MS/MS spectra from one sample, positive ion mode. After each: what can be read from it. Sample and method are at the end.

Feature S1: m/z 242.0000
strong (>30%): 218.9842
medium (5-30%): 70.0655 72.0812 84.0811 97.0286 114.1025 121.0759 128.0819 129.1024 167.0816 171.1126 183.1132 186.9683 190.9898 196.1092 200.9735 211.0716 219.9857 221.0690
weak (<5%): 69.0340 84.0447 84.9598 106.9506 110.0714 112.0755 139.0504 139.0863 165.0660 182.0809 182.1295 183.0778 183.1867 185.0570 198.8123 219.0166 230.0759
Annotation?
Likely inorganic or metal-containing ion. This scan alone may not settle the call. Estimated probability 0.78. tR 15 s.

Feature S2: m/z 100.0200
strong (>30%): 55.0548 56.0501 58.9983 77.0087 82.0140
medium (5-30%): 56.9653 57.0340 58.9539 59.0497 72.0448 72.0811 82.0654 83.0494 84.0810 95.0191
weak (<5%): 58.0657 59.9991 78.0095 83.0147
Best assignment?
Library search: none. No formula scored well. tR 15 s.

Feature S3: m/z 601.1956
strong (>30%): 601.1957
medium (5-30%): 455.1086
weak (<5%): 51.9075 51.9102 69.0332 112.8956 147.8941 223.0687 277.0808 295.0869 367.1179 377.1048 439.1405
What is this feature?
Ion formula C21H38NaO18+; adduct and structure open. Another ion of the same compound would help confirm this. tR 17 s.

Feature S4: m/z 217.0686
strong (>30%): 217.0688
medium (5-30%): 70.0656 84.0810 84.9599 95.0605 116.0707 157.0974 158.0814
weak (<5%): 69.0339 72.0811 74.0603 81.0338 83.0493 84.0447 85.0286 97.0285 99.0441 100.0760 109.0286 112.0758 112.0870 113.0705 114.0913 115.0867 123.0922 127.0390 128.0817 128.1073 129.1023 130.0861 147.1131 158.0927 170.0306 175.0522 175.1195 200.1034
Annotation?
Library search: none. No formula scored well. Low-mass fragments fit 113.0705 C5H9N2O+, 112.0758 C6H10NO+, 95.0605 C5H7N2+, 84.0447 C4H6NO+, 81.0338 C5H5O+, 74.0603 C3H8NO+, 70.0656 C4H8N+. Commonly read as 70.0656 (proline immonium), though other structures fit. tR 17 s.

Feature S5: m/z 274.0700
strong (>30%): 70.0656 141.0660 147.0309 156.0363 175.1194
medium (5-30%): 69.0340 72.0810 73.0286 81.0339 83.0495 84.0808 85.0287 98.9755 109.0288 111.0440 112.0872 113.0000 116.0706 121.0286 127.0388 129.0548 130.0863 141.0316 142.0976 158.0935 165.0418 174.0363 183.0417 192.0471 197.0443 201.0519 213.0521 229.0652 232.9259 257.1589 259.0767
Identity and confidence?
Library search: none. No formula scored well. Low-mass fragments fit 142.0976 C6H12N3O+, 141.0660 C6H9N2O2+, 129.0548 C6H9O3+, 116.0706 C5H10NO2+, 109.0288 C6H5O2+, 85.0287 C4H5O2+, 84.0808 C5H10N+, 83.0495 C5H7O+, 81.0339 C5H5O+, 73.0286 C3H5O2+, 72.0810 C4H10N+, 70.0656 C4H8N+, 69.0340 C4H5O+. Commonly read as 84.0808 (lysine or pipecolate immonium), 70.0656 (proline immonium), though other structures fit. tR 18 s.

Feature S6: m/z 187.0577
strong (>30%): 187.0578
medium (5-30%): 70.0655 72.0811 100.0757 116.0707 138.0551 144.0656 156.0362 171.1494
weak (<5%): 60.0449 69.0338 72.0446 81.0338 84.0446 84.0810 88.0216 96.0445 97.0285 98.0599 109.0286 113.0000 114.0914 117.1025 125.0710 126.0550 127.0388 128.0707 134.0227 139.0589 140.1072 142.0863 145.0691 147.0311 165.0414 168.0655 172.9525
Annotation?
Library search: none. No formula scored well. Low-mass fragments fit 96.0445 C5H6NO+, 84.0446 C4H6NO+. tR 18 s.

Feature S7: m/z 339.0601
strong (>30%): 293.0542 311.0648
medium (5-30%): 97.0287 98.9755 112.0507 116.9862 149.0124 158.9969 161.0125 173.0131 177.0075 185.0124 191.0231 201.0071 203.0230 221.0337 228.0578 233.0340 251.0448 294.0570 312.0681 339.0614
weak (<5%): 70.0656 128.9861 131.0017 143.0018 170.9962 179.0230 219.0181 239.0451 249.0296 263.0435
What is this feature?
Likely metal adduct ion. Estimated probability 0.72. tR 18 s.

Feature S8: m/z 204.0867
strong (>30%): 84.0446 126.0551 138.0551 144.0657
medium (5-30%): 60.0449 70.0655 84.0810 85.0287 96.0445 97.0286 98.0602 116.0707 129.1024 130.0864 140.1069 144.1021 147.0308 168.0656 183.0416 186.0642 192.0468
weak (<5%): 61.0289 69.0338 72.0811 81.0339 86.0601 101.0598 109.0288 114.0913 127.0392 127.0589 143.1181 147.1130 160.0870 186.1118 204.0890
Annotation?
[M+H-H2O]+ of C8H15NO6; probably N-acetylglucosamine, CC(=O)NC1C(O)OC(CO)C(O)C1O or a near isomer. Estimated probability 0.74. tR 19 s.
Possible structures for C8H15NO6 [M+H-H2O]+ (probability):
  0.43 N-acetylglucosamine, CC(=O)NC1C(O)OC(CO)C(O)C1O
  0.05 N-Acetyl-D-Mannosamine, CC(=O)NC(C=O)C(O)C(O)C(O)CO
  0.52 something else
Assigned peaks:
  60.0449 = C2H6NO+
  69.0338 = C4H5O+
  70.0655 = C4H8N+
  72.0811 = C4H10N+
  84.0446 = C4H6NO+
  84.0810 = C5H10N+
  85.0287 = C4H5O2+
  96.0445 = C5H6NO+
  97.0286 = C5H5O2+
  98.0602 = C5H8NO+
  109.0288 = C6H5O2+ (loss of C2H9NO3)
  116.0707 = C5H10NO2+ (loss of C3H4O3)
  126.0551 = C6H8NO2+ (loss of C2H6O3)
  127.0392 = C6H7O3+ (loss of C2H7NO2)
  130.0864 = C6H12NO2+ (loss of C2H2O3)
  138.0551 = C7H8NO2+ (loss of CH6O3)
  144.0657 = C6H10NO3+ (loss of C2H4O2)
  168.0656 = C8H10NO3+ (loss of 2 H2O)
  204.0890 = C8H14NO5+ (precursor)

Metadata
Organism or sample type: Rattus norvegicus
Instrument: Q Exactive
Preparation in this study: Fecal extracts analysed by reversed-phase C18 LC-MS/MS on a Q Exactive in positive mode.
Setting: chronic disruption of rhythms
Treatment: prebiotic diet
Material: feces
Title: ONR Primary - Rat - fecal
Tags: ONR, Stool, metabolomics, sleep, GNPS
